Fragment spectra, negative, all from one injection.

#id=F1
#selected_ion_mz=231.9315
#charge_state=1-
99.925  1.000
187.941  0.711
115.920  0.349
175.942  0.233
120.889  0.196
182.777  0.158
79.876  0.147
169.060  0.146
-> Reads as inorganic or metal-containing ion. Confidence 0.80. RT = 1.2 min Energy setting: 57.

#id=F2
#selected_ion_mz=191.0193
111.008  1.000 [C5H3O3-]
102.948  0.786
87.008  0.461 [C3H3O3-]
85.028  0.314 [C4H5O2-]
146.938  0.276
87.924  0.224
191.018  0.193 [C6H7O7- (precursor)]
123.946  0.094
57.033  0.070 [C3H5O-]
103.919  0.062
-> [M-H]- of C6H8O7, probably Citric acid, O=C(O)CC(O)(CC(=O)O)C(=O)O. Confidence 0.86. RT = 1.2 min Energy setting: 57.
Candidates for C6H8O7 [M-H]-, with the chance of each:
  Citric acid, O=C(O)CC(O)(CC(=O)O)C(=O)O: 86%
  not listed: 14%

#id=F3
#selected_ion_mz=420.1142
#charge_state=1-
78.918  1.000 [Br-]
340.187  0.194 [C17H22N7O-]
62.962  0.117
104.930  0.115
-> Ion formula probably C17H23BrN7O-. This scan alone may not settle the call. Confidence 0.80. RT = 1.2 min Energy setting: 57.

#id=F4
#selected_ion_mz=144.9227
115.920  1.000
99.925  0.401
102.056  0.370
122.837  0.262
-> Reads as inorganic or metal-containing ion. This scan alone may not settle the call. Confidence 0.78. The spectrum may be mixed. RT = 1.2 min Energy setting: 57.

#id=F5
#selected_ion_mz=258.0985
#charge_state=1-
214.108  1.000 [C10H16NO4-]
258.097  0.733 [C11H16NO6- (precursor)]
128.071  0.342 [C6H10NO2-]
217.074  0.143
99.925  0.130
79.999  0.121
80.916  0.117
-> Ion formula probably C11H16NO6-. This scan alone may not settle the call. Confidence 0.70. RT = 1.2 min Energy setting: 57.

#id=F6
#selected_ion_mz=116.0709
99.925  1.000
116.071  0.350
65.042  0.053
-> The ion is C5H10NO2-. This scan alone may not settle the call. The spectrum may be mixed. RT = 1.3 min Energy setting: 57.

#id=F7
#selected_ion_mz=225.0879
225.088  1.000 [C10H13N2O4- (precursor)]
78.918  0.387
181.098  0.372 [C9H13N2O2-]
165.066  0.237 [C8H9N2O2-]
80.916  0.121
167.046  0.093 [C7H7N2O3-]
71.013  0.093 [C3H3O2-]
112.040  0.076 [C5H6NO2-]
113.071  0.070 [C5H9N2O-]
153.066  0.065 [C7H9N2O2-]
-> The ion is C10H13N2O4-. Class: Carboxylic acids and derivatives. Confidence 1.00. RT = 1.3 min Energy setting: 57.

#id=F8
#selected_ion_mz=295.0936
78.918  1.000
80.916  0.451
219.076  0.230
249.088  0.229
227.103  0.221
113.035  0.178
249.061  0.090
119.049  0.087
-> Ion formula probably C13H15N2O6-. RT = 1.3 min Energy setting: 57.

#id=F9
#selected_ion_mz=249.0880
219.077  1.000 [C11H11N2O3-]
113.035  0.515 [C4H5N2O2-]
78.918  0.327
119.049  0.292 [C8H7O-]
99.019  0.168 [C3H3N2O2-]
111.019  0.112 [C4H3N2O2-]
110.011  0.078
249.085  0.070 [C12H13N2O4- (precursor)]
84.008  0.066 [C3H2NO2-]
209.108  0.063
-> [M-H]- of C12H14N2O4; probably Cyclo-(D-seryl-tyrosyl), O=C1NC(Cc2ccc(O)cc2)C(=O)NC1CO or a near isomer. Class: Carboxylic acids and derivatives. Confidence 0.75. RT = 1.3 min Energy setting: 57.
Candidates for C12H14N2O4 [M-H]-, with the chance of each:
  Cyclo-(D-seryl-tyrosyl), O=C1NC(Cc2ccc(O)cc2)C(=O)NC1CO: 75%
  not listed: 25%

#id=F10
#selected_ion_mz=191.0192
111.008  1.000 [C5H3O3-]
102.948  0.719
87.008  0.474 [C3H3O3-]
146.938  0.306
85.028  0.256 [C4H5O2-]
191.020  0.252 [C6H7O7- (precursor)]
87.924  0.196
170.987  0.082
105.934  0.051
56.989  0.048
-> [M-H]- of C6H8O7, probably Citric acid, O=C(O)CC(O)(CC(=O)O)C(=O)O. Class: Carboxylic acids and derivatives. Confidence 0.87. RT = 1.3 min Energy setting: 57.
Candidates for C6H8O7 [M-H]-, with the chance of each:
  Citric acid, O=C(O)CC(O)(CC(=O)O)C(=O)O: 87%
  not listed: 13%

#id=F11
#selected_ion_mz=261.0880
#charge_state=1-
261.089  1.000 [C13H13N2O4- (precursor)]
146.060  0.415 [C9H8NO-]
70.029  0.407 [C3H4NO-]
217.097  0.249 [C12H13N2O2-]
80.964  0.109
122.158  0.092
-> Tentatively O=C(O)CC1NC(=O)C(Cc2ccccc2)NC1=O or a related isomer (C13H14N2O4, [M-H]-). Confidence 0.64. RT = 1.3 min Energy setting: 57.
Candidates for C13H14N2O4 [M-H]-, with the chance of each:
  O=C(O)CC1NC(=O)C(Cc2ccccc2)NC1=O: 64%
  6-amino-3-benzyl-1,4-oxazocane-2,5,8-trione, NC1CC(=O)OC(=O)C(Cc2ccccc2)NC1=O: 5%
  not listed: 31%

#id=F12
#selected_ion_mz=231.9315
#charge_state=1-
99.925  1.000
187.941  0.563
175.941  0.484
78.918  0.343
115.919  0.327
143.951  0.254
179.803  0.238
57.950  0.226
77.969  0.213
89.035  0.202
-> Reads as inorganic or metal-containing ion. Confidence 0.65. RT = 1.3 min Energy setting: 57.

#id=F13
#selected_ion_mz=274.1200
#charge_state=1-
274.120  1.000 [C14H16N3O3- (precursor)]
203.082  0.355 [C11H11N2O2-]
124.027  0.265
111.019  0.180 [C4H3N2O2-]
215.081  0.158 [C12H11N2O2-]
231.113  0.132 [C13H15N2O2-]
71.024  0.077 [C2H3N2O-]
206.809  0.074
112.027  0.065
106.975  0.061
-> Tentatively Cyclo(S-Phe-S-Gln), NC(=O)CCC1NC(=O)C(Cc2ccccc2)NC1=O or a related isomer (C14H17N3O3, [M-H]-). Confidence 0.69. RT = 1.3 min Energy setting: 57.
Candidates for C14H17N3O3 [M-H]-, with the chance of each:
  Cyclo(S-Phe-S-Gln), NC(=O)CCC1NC(=O)C(Cc2ccccc2)NC1=O: 69%
  not listed: 31%

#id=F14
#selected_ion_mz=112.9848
68.995  1.000 [CF3-]
112.985  0.056 [C2F3O2- (precursor)]
-> [M-H]- of C2HF3O2, probably Trifluoroacetic acid, O=C(O)C(F)(F)F. This scan alone may not settle the call. Confidence 0.77. RT = 1.3 min Energy setting: 57.
Candidates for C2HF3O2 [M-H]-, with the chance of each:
  Trifluoroacetic acid, O=C(O)C(F)(F)F: 77%
  not listed: 23%

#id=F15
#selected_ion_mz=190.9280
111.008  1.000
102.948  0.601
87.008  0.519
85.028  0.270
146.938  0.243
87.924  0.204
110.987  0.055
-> Reads as inorganic or metal-containing ion. Confidence 0.80. The spectrum may be mixed. RT = 1.3 min Energy setting: 57.

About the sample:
MS platform: Thermo Q Exactive HF hybrid Orbitrap
Run details: run type: medium control; medium: Brain Heart Infusion; dose: 20 µM; treatment: Tramadolhydrochloride; material: bacterial growth medium; chromatography: HILIC; ACQUITY UPLC BEH Amide (150 x 2.1mm,1.7um)
Study: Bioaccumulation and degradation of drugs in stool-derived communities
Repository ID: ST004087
